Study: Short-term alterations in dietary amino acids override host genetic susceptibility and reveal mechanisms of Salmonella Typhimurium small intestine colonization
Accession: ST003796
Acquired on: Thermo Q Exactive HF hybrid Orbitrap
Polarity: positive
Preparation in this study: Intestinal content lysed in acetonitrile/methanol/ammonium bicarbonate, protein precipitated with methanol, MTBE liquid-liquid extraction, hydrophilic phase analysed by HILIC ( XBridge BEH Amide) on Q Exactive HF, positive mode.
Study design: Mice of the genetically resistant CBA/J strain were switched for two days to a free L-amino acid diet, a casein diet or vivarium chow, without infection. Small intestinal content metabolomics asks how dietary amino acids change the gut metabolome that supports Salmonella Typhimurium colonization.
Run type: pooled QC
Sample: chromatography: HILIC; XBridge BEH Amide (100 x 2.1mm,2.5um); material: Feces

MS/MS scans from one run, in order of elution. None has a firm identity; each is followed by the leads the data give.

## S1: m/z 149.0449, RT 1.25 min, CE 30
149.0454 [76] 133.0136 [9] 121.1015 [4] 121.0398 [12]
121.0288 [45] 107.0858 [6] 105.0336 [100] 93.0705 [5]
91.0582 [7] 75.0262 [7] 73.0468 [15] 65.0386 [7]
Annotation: No confident match or formula. The spectrum may be mixed.

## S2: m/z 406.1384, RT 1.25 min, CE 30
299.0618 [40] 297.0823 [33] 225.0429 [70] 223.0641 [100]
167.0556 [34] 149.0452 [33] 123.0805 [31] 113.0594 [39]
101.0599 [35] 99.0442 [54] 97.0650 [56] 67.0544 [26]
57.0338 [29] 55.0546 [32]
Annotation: Low-mass fragments fit 123.0805 C8H11O+, 113.0594 C6H9O2+, 101.0599 C5H9O2+, 99.0442 C5H7O2+, 97.0650 C6H9O+, 67.0544 C5H7+, 57.0338 C3H5O+, 55.0546 C4H7+. The spectrum may be mixed.

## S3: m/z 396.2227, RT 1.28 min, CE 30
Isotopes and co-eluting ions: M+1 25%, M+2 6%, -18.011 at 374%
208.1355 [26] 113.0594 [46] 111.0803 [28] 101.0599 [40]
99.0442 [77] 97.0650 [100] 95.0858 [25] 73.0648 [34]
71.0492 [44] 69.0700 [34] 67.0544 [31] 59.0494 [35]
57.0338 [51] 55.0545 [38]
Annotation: C17H34NO9+; most likely C17H30O9 as [M+NH4]+. No structure assigned.

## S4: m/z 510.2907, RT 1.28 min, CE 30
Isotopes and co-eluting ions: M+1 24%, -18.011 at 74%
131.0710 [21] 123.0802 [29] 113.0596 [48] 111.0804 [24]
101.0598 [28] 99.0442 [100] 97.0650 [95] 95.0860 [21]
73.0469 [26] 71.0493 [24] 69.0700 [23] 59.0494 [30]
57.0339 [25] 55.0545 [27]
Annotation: Low-mass fragments fit 123.0802 C8H11O+, 113.0596 C6H9O2+, 101.0598 C5H9O2+, 99.0442 C5H7O2+, 97.0650 C6H9O+, 59.0494 C3H7O+, 57.0339 C3H5O+, 55.0545 C4H7+. Ranked ion formulas (unconfirmed): C23H44NO11+ 0.86.

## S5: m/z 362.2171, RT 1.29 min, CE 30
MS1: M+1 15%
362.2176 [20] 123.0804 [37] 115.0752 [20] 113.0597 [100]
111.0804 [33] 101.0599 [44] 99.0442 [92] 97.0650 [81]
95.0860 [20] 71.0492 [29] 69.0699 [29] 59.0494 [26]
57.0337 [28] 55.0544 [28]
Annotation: Peaks explained: 113.0597 C6H9O2+, 99.0442 C5H7O2+. C17H32NO7+; most likely C17H28O7 as [M+NH4]+. No structure assigned.

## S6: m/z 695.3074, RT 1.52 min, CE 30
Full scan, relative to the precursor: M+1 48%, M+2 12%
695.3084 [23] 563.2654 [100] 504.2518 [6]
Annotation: Precursor loses C5H8O4 to 563.2654. Ion formula probably C39H43N4O8+.
Candidates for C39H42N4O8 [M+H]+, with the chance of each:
- C=Cc1c(C)c2cc3[nH]c(cc4nc(cc5nc(cc1[nH]2)C(C)=C5CCC(=O)OC1OC(CO)C(O)C1O)C(CCC(=O)O)=C4C)c(C)c3C=C, p=0.25
- C=CC1=C(C)C2=CC3=NC(=CC4=NC(=CC5=NC(=CC1=N2)C(C)=C5CC)C(C)=C4CCC(=O)O)C(CCC(=O)OC1OCC(O)C(O)C1O)=C3C (in silico), p=0.04
- something else, p=0.71

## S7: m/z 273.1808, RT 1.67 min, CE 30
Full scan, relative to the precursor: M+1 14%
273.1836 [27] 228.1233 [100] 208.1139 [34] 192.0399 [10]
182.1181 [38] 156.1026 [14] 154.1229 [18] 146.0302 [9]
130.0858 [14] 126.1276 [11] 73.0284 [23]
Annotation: Precursor loses C2H7N to 228.1233, C3H9NO2 to 182.1181. Peaks explained: 228.1233 C11H18NO4+, 182.1181 C10H16NO2+, 156.1026 C8H14NO2+, 154.1229 C9H16NO+, 130.0858 C6H12NO2+, 73.0284 C3H5O2+. Ion formula probably C13H25N2O4+.

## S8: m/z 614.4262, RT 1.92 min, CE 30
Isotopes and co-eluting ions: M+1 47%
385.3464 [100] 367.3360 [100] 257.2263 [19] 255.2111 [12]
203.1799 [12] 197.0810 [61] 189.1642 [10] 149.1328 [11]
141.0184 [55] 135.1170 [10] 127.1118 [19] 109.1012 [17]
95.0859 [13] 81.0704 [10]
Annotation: Assigned ions: 385.3464 C27H45O+, 257.2263 C19H29+, 197.0810 C10H13O4+, 141.0184 C6H5O4+, 127.1118 C8H15O+, 109.1012 C8H13+. C33H60NO9+; most likely C33H56O9 as [M+NH4]+. No structure assigned. Likely class: Steroids and steroid derivatives.

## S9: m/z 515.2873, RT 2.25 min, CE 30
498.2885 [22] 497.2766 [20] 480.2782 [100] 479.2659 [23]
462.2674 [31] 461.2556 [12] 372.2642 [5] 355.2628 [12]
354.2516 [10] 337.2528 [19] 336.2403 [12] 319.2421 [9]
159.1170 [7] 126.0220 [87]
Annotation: The ion is C26H44NO7S+. What was isolated is the M+1 isotope of that ion. The spectrum may be mixed.

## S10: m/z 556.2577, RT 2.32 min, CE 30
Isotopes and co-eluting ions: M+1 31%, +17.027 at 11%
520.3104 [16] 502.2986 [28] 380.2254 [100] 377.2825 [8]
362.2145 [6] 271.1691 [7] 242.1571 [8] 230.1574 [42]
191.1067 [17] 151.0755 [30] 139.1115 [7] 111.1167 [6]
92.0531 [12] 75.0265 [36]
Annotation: Precursor loses C6H8O6 to 380.2254. C27H42NO9S+; most likely C27H41NO9S as [M+H]+. No structure assigned.
Candidates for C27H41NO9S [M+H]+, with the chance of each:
- CSCCNC(=O)C(C)CCCC1(C)CCc2cc(OC3OC(C(=O)O)C(O)C(O)C3O)c(C)c(C)c2O1 (in silico), p=0.16
- something else, p=0.84

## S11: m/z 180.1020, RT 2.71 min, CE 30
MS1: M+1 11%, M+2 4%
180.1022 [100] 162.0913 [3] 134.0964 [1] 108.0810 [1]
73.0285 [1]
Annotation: Precursor loses H2O to 162.0913, CH2O2 to 134.0964. C10H14NO2+; most likely C10H13NO2 as [M+H]+. No structure assigned.

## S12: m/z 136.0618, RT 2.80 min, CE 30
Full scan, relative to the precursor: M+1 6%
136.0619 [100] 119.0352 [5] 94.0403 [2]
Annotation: Precursor loses NH3 to 119.0352. The ion is C5H6N5+.

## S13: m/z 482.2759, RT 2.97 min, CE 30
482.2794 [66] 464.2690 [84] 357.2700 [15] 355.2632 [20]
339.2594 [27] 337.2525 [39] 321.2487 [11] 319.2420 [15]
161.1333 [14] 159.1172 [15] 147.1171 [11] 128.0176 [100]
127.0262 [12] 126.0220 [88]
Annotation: Low-mass fragments fit 159.1172 C12H15+, 147.1171 C11H15+. The spectrum may be mixed.

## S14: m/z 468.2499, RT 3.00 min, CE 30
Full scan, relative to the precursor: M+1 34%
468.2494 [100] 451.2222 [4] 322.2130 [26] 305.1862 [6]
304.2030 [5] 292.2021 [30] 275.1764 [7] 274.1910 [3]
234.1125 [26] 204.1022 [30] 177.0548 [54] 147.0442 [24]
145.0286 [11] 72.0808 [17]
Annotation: [M+H]+ of C26H33N3O5; a weak lead is COc1cc(C=CC(=O)NCCCCNCCCNC(=O)C=Cc2ccc(O)cc2)ccc1O or something close to it.
Candidates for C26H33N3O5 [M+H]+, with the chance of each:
- COc1cc(C=CC(=O)NCCCN(CCCCN)C(=O)C=Cc2ccc(O)cc2)ccc1O, p=0.22
- COc1cc(C=CC(=O)N(CCCCN)CCCNC(=O)C=Cc2ccc(O)cc2)ccc1O, p=0.21
- COc1cc(C=CC(=O)N(CCCN)CCCCNC(=O)C=Cc2ccc(O)cc2)ccc1O, p=0.05
- COc1cc(C=CC(=O)NCCCCNCCCNC(=O)C=Cc2ccc(O)cc2)ccc1O, p=0.03
- something else, p=0.49

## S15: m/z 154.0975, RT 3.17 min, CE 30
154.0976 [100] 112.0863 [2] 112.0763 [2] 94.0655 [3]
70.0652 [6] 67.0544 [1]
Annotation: Precursor loses C2H2O to 112.0863. C7H12N3O+; most likely C7H11N3O as [M+H]+. No structure assigned.
Candidates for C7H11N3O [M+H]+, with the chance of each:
- N=C1NC(=O)CC2CCCN12, p=0.42
- something else, p=0.58

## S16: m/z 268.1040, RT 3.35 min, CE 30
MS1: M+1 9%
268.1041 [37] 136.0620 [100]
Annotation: Precursor loses C5H8O4 to 136.0620. Likely Adenosine, Nc1ncnc2c1ncn2C1OC(CO)C(O)C1O (C10H13N5O4, [M+H]+).
Candidates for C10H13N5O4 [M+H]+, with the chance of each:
- Adenosine, Nc1ncnc2c1ncn2C1OC(CO)C(O)C1O, p=0.78
- something else, p=0.22

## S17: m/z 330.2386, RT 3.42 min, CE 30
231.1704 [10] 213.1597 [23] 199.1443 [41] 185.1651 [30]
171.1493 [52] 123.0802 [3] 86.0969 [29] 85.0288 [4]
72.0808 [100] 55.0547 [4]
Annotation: [M+H]+ of C16H31N3O4; a weak lead is Val-Val-Ile, CCC(C)C(NC(=O)C(NC(=O)C(N)C(C)C)C(C)C)C(=O)O or something close to it.
Candidates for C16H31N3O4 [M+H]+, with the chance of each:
- Val-Val-Ile, CCC(C)C(NC(=O)C(NC(=O)C(N)C(C)C)C(C)C)C(=O)O, p=0.21
- Val-Ile-Val, CCC(C)C(NC(=O)C(N)C(C)C)C(=O)NC(C(=O)O)C(C)C, p=0.13
- something else, p=0.66

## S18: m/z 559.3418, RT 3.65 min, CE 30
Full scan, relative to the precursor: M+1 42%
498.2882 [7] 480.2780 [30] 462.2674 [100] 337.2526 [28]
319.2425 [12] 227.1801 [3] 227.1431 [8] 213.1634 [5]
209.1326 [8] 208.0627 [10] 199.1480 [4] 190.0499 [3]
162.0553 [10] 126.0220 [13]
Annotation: Ranked ion formulas (unconfirmed): C28H51N2O7S+ 0.12.

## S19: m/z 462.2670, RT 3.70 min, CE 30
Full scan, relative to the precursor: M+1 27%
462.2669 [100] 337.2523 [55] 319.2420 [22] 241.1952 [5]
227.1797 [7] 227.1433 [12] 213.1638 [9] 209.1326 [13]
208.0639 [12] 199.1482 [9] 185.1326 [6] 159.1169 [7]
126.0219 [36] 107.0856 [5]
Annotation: Ion formula probably C26H40NO4S+. May be an in-source fragment.

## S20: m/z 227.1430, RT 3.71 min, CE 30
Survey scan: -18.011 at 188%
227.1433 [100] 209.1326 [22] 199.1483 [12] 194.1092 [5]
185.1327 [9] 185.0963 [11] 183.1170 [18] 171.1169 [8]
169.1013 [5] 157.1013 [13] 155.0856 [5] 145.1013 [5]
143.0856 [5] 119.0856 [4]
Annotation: Precursor loses H2O to 209.1326, CO to 199.1483, C2H2O to 185.1327, C3H6 to 185.0963. Low-mass fragments fit 171.1169 C13H15+, 169.1013 C13H13+, 157.1013 C12H13+, 155.0856 C12H11+, 145.1013 C11H13+, 143.0856 C11H11+, 119.0856 C9H11+.

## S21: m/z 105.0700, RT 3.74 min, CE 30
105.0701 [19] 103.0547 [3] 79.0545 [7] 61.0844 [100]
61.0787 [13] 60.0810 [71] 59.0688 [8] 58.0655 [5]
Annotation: Ion formula probably C8H9+. The spectrum may be mixed.

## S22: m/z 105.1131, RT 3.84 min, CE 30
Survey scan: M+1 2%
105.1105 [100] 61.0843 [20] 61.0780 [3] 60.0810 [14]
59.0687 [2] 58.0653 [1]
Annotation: Low-mass fragments fit 60.0810 C3H10N+, 58.0653 C3H8N+.

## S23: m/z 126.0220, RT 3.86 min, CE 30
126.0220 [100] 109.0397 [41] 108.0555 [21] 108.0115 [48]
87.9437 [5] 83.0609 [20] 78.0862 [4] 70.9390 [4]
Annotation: Precursor loses H2O to 108.0115. The ion is C2H8NO3S+. May be an in-source fragment.

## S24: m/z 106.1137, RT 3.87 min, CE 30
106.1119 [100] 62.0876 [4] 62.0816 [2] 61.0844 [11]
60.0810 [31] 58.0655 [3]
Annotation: Likely Choline, C[N+](C)(C)CCO (C5H14NO, [M]+). Likely class: Organonitrogen compounds. What was isolated is the M+2 isotope of that ion.

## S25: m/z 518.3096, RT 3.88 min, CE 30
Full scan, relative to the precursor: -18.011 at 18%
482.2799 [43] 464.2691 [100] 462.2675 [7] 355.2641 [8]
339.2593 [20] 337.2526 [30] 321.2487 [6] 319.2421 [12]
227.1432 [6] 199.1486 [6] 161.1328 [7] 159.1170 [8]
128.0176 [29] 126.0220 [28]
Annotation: Low-mass fragments fit 161.1328 C12H17+, 159.1170 C12H15+.

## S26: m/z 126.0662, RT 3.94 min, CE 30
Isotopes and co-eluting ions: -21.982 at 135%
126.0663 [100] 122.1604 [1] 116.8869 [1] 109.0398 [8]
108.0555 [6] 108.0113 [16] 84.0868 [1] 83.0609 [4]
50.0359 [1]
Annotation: Precursor loses NH3 to 109.0398, H2O to 108.0555, HNCO to 83.0609. The ion is C5H8N3O+. Likely class: Diazines.

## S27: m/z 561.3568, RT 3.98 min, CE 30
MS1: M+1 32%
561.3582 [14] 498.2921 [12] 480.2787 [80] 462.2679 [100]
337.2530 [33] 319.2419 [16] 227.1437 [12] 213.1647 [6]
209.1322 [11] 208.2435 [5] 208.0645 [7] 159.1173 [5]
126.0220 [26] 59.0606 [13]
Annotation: C28H53N2O7S+; most likely C28H49NO7S as [M+NH4]+. No structure assigned. Likely class: Steroids and steroid derivatives.
Candidates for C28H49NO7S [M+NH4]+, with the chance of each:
- CCOC1CCC2(C)C(C1)CC(O)C1C2CC(O)C2(C)C(C(C)CCC(=O)NCCS(=O)(=O)O)CCC12 (in silico), p=0.07
- CCOC1CC2CC(O)CCC2(C)C2CC(O)C3(C)C(C(C)CCC(=O)NCCS(=O)(=O)O)CCC3C12 (in silico), p=0.06
- something else, p=0.87

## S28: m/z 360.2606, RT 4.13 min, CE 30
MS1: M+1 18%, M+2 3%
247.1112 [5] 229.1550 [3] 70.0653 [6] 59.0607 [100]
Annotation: Low-mass fragments fit 70.0653 C4H8N+, 59.0607 C2H7N2+. Ranked ion formulas (unconfirmed): C16H34N5O4+ 0.85. If right, neutral C16H33N5O4, [M+H]+.

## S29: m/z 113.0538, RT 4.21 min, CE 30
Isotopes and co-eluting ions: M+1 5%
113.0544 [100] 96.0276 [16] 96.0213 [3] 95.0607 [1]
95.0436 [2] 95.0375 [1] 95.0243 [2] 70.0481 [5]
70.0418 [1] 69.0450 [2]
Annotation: Precursor loses NH3 to 96.0276, H2O to 95.0436, HNCO to 70.0481. The ion is C4H6N3O+. What was isolated is the M+1 isotope of that ion.
